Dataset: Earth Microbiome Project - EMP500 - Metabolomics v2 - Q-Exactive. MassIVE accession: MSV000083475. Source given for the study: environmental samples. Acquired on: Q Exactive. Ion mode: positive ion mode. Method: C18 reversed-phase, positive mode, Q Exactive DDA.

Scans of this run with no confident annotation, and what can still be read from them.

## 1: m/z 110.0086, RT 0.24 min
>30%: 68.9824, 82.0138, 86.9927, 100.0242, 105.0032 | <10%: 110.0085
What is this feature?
Probably not a sample metabolite as such: magnesium adduct ion, MgC3H4NO2+.

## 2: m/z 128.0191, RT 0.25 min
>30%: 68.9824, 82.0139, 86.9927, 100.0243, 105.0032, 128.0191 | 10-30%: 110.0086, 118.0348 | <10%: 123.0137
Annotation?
Probably not a sample metabolite as such: magnesium adduct ion, MgC3H6NO3+.

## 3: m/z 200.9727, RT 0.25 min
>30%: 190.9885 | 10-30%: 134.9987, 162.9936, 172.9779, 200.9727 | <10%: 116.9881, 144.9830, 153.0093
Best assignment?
Probably not a sample metabolite as such: calcium adduct ion, CaC8H3NO3+.

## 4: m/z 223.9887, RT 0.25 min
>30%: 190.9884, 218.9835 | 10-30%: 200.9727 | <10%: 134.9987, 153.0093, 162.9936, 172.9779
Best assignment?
Likely metal adduct ion.

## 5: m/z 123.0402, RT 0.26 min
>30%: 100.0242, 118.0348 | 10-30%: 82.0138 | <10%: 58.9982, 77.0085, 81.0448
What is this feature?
Probably not a sample metabolite as such: magnesium adduct ion, MgC4H7N2O+.

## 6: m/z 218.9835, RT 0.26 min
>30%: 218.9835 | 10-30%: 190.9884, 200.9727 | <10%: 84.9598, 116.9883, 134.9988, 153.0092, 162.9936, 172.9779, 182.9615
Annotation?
Likely inorganic or metal-containing ion. This scan alone may not settle the call.

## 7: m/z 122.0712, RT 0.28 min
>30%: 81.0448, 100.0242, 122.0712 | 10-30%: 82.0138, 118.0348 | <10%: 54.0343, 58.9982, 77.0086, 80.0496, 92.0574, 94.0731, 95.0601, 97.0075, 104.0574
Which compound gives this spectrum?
Ion formula C6H8N3+; adduct and structure open. Possibly formed in the source.

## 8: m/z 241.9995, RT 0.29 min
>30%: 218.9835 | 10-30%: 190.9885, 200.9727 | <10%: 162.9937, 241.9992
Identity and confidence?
Likely inorganic or metal-containing ion.

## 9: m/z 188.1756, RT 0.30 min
>30%: 72.0810 [C4H10N+], 100.0756 [C5H10NO+ loss of C4H12N2], 171.1490 [C9H19N2O+ loss of NH3], 188.1756 [C9H22N3O+ (precursor)] | 10-30%: 114.0913 [C6H12NO+ loss of C3H10N2], 117.1021 [C5H13N2O+ loss of C4H9N], 137.0116, 165.0064, 170.0631 | <10%: 58.0656 [C3H8N+], 72.0445, 84.0809, 112.1119 [C7H14N+ loss of C2H8N2O], 131.1179 [C6H15N2O+ loss of C3H7N], 151.9985, 155.0220, 183.0168
Best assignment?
[M+H]+ of C9H21N3O; best candidate, uncertain: N8-Acetylspermidine, CC(=O)NCCCCNCCCN. Likely class: Carboximidic acids and derivatives.
Candidates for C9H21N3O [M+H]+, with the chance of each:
N8-Acetylspermidine, CC(=O)NCCCCNCCCN 0.61
other 0.39

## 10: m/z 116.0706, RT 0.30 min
>30%: 70.0654 [C4H8N+ loss of CH2O2] | 10-30%: 102.0218, 116.0705 [C5H10NO2+ (precursor)] | <10%: 84.0114
What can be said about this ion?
Ion C5H10NO2+, likely [M+H]+ of C5H9NO2; structure open. Likely class: Carboxylic acids and derivatives. This scan alone may not settle the call.
Candidates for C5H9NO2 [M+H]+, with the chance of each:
Proline, O=C(O)C1CCCN1 0.29
Allylglycine, C=CCC(N)C(=O)O 0.04
other 0.67

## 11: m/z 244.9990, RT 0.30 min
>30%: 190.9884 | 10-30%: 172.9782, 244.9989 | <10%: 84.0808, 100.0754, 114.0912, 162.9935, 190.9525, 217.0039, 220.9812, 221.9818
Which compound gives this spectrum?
Likely metal adduct ion.

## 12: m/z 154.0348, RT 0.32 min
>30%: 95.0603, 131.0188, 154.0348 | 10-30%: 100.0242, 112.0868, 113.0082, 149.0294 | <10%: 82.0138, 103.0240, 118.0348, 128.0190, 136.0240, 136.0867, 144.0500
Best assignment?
No confident match or formula.

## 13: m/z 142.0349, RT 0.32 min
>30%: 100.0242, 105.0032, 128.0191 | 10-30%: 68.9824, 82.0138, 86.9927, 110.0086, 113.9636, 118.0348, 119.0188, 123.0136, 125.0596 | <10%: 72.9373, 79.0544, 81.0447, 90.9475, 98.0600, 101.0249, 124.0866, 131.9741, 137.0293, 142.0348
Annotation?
Neutral losses: CH4O to 110.0086, C2H2O to 100.0242, C2H4O2 to 82.0138.

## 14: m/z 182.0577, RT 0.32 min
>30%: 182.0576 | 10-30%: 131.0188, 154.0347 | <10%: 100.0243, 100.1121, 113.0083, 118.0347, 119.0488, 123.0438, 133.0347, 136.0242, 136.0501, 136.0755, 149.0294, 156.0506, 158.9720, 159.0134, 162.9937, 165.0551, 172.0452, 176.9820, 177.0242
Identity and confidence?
Ion formula probably C7H13KNO2+. Another ion of the same compound would help confirm this.

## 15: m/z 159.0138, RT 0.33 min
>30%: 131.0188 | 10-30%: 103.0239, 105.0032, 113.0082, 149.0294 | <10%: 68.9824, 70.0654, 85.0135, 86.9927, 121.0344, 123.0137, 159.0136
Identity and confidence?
Neutral losses: CO to 131.0188, CH2O2 to 113.0082.
